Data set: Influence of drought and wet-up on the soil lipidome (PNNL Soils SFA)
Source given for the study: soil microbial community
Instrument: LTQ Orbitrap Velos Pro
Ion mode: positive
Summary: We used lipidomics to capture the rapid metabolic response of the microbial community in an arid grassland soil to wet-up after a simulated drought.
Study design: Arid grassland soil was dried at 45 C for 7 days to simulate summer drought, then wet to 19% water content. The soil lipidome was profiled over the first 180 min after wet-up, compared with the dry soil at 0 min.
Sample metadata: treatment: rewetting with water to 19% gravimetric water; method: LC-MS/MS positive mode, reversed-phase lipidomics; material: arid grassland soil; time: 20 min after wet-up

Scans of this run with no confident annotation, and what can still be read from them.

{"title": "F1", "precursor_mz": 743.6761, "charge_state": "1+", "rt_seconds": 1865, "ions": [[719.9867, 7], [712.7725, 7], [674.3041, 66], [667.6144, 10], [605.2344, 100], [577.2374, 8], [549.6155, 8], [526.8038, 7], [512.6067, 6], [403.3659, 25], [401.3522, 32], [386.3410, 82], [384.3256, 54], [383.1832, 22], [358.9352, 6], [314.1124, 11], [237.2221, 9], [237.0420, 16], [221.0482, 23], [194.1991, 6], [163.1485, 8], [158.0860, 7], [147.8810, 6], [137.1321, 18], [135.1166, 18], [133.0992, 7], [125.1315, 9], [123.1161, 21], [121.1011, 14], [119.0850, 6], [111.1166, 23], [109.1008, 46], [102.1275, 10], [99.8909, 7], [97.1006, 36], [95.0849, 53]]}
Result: The ion is C49H88N2NaO+. A better scan would help confirm this.
Peak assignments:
  95.0849 C7H11+
  97.1006 C7H13+
  102.1275 C6H16N+
  109.1008 C8H13+
  111.1166 C8H15+
  119.0850 C9H11+
  121.1011 C9H13+
  123.1161 C9H15+
  125.1315 C9H17+
  135.1166 C10H15+
  137.1321 C10H17+
  163.1485 C12H19+
  384.3256 C26H42NO+
  386.3410 C26H44NO+
  401.3522 C26H45N2O+

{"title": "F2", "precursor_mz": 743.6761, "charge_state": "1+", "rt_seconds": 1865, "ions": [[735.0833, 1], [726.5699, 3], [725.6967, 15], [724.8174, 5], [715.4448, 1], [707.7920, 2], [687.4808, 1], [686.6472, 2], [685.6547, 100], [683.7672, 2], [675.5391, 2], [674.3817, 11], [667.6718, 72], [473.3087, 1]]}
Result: The ion is C49H88N2NaO+. A better scan would help confirm this.

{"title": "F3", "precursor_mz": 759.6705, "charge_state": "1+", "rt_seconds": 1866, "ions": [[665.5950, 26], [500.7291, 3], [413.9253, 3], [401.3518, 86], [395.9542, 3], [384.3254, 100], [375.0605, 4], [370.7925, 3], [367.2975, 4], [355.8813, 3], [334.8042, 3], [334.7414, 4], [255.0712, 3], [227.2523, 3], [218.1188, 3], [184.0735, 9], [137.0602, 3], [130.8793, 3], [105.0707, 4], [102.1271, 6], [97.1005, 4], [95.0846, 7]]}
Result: Low-mass fragments fit 102.1271 C6H16N+, 95.0846 C7H11+. Candidate ion formulas, none certain: C44H92N2O5P+, score 0.21. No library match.

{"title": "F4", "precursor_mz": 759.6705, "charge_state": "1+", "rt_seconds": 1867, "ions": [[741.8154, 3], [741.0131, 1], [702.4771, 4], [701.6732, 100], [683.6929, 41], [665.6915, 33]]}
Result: Candidate ion formulas, none certain: C44H92N2O5P+, score 0.11. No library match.

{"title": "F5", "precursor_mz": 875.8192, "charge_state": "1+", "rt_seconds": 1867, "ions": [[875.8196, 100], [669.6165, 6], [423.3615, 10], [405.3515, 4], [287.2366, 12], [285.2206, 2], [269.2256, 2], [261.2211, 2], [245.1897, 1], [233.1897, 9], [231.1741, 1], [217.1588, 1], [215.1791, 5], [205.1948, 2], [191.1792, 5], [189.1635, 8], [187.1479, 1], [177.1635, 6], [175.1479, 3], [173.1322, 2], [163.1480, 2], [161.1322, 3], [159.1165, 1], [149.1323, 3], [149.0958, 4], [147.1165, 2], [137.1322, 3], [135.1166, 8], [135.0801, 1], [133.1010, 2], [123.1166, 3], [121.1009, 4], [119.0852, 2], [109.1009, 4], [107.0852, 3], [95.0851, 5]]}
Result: Low-mass fragments fit 173.1322 C13H17+, 163.1480 C12H19+, 161.1322 C12H17+, 159.1165 C12H15+, 149.1323 C11H17+, 149.0958 C10H13O+, 147.1165 C11H15+, 137.1322 C10H17+, 135.1166 C10H15+, 135.0801 C9H11O+, 133.1010 C10H13+, 123.1166 C9H15+, 121.1009 C9H13+, 119.0852 C9H11+, 109.1009 C8H13+, 107.0852 C8H11+, 95.0851 C7H11+. No confident formula. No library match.

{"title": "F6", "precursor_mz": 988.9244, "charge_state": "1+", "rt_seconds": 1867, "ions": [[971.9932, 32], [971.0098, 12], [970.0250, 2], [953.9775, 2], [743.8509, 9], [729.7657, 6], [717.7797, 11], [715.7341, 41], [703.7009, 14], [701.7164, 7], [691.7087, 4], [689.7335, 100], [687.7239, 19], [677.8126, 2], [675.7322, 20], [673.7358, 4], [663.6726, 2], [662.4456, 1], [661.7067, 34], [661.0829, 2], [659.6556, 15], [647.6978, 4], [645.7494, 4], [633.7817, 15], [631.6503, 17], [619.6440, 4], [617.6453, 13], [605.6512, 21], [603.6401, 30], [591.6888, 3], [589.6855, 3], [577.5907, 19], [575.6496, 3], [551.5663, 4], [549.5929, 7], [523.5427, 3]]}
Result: Tentative composition C63H122NO6+.

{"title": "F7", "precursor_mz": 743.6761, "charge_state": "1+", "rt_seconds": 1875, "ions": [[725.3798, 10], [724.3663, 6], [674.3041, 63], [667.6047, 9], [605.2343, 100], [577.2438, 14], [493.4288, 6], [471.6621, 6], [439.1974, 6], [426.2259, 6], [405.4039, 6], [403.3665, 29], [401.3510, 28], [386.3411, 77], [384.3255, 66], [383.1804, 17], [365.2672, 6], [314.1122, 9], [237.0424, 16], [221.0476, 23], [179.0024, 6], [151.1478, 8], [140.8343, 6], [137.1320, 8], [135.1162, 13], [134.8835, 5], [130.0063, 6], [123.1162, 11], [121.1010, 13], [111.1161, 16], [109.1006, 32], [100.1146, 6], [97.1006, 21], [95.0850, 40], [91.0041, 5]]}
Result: Tentative composition C49H88N2NaO+. A better scan would help confirm this.
Peak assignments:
  95.0850 C7H11+
  97.1006 C7H13+
  109.1006 C8H13+
  111.1161 C8H15+
  121.1010 C9H13+
  123.1162 C9H15+
  135.1162 C10H15+
  137.1320 C10H17+
  151.1478 C11H19+
  384.3255 C26H42NO+
  386.3411 C26H44NO+
  401.3510 C26H45N2O+
  403.3665 C26H47N2O+
  405.4039 C26H54NaO+

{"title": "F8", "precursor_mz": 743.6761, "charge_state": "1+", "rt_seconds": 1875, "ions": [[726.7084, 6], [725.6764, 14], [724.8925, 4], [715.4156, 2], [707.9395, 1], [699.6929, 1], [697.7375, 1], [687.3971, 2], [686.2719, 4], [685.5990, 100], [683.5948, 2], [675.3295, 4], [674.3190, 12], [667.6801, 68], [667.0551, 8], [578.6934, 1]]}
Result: Tentative composition C49H88N2NaO+. A better scan would help confirm this.
Peak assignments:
  685.5990 C45H78N2NaO+ (C4H10 lost)

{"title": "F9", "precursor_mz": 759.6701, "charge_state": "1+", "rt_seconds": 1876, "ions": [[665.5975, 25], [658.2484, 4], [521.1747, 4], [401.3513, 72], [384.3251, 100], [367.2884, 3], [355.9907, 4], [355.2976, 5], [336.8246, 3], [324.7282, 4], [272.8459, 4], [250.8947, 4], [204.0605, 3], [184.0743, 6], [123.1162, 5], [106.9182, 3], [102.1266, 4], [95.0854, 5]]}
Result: Low-mass fragments fit 123.1162 C9H15+. Candidate ion formulas, none certain: C46H87N4O4+, score 0.10. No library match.

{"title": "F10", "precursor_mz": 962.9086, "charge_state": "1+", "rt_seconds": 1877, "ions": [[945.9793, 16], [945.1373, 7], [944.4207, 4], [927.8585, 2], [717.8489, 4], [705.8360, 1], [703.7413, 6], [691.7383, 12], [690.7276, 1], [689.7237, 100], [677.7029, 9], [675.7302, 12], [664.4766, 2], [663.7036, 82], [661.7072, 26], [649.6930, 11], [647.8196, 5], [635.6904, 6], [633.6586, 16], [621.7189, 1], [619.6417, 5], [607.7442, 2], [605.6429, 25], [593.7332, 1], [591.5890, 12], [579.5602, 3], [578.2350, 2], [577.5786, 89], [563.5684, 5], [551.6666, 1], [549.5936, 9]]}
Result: Tentative composition C61H120NO6+.

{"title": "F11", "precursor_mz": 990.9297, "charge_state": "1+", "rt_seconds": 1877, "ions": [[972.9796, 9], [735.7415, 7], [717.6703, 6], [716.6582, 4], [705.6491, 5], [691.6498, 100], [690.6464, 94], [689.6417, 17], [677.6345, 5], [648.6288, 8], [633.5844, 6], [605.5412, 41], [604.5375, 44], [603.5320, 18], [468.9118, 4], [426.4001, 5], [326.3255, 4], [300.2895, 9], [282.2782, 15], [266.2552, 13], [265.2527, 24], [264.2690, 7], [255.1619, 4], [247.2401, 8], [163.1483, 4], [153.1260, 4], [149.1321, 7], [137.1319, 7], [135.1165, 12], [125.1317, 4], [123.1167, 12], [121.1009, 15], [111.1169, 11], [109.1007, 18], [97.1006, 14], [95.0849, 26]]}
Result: Tentative composition C63H122NO6+. What was isolated is the M+2 isotope of that ion.

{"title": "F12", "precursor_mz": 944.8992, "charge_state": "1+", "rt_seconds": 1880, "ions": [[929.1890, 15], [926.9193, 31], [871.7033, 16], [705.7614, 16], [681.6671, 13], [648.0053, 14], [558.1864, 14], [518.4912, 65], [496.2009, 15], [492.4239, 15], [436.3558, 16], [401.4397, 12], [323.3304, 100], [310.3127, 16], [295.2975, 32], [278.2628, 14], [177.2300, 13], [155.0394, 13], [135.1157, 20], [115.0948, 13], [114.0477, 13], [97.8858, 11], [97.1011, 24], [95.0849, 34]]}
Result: Tentative composition C61H118NO5+. A better scan would help confirm this.
Peak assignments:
  95.0849 C7H11+
  97.1011 C7H13+
  135.1157 C10H15+
  295.2975 C20H39O+
  323.3304 C22H43O+
  436.3558 C30H46NO+
  518.4912 C34H64NO2+

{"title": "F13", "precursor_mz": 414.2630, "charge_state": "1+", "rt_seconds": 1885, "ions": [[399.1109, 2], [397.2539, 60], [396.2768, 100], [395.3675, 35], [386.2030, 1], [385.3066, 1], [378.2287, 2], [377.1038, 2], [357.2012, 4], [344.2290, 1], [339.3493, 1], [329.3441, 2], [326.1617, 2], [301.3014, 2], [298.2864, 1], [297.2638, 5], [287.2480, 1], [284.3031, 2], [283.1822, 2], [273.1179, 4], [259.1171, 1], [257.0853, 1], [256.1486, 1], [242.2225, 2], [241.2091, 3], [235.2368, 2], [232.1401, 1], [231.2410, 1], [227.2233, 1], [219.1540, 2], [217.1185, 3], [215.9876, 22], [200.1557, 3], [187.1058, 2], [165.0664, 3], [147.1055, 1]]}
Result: The ion is C25H36NO4+. A better scan would help confirm this. Some main peaks are unassigned, so the spectrum may be mixed.

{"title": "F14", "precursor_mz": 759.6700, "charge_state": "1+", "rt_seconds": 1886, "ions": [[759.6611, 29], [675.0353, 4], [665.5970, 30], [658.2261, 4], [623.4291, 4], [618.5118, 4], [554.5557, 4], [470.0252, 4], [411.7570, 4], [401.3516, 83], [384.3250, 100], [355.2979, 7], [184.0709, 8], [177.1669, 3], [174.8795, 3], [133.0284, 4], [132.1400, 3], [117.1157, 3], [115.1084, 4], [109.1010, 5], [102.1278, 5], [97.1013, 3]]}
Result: Low-mass fragments fit 102.1278 C6H16N+. Candidate ion formulas, none certain: C46H87N4O4+, score 0.12. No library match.

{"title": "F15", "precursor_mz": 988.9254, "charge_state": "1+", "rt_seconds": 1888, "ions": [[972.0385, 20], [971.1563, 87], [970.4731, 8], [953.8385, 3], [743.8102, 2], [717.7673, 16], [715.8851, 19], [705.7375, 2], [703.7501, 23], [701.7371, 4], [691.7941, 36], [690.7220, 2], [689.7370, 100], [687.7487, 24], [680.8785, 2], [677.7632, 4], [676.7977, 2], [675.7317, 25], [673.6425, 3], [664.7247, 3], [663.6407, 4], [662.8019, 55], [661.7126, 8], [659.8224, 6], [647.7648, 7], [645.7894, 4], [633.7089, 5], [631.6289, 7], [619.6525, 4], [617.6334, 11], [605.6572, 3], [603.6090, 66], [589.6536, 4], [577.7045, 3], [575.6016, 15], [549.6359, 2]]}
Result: Tentative composition C63H122NO6+. A better scan would help confirm this.

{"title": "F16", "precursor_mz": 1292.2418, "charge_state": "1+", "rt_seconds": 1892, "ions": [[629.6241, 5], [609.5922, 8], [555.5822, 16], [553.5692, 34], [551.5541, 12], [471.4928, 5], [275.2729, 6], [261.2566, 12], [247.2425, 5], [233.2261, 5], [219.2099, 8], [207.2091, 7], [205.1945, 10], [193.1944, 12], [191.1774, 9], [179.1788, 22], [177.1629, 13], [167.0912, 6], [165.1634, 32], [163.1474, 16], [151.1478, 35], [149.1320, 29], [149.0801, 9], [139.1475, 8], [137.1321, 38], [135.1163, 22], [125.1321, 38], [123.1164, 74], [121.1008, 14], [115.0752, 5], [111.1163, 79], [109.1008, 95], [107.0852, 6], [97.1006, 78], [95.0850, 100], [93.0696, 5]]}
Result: Low-mass fragments fit 165.1634 C12H21+, 163.1474 C12H19+, 151.1478 C11H19+, 149.1320 C11H17+, 139.1475 C10H19+, 137.1321 C10H17+, 135.1163 C10H15+, 125.1321 C9H17+, 123.1164 C9H15+, 121.1008 C9H13+, 111.1163 C8H15+, 109.1008 C8H13+, 107.0852 C8H11+, 97.1006 C7H13+, 95.0850 C7H11+. No confident formula. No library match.
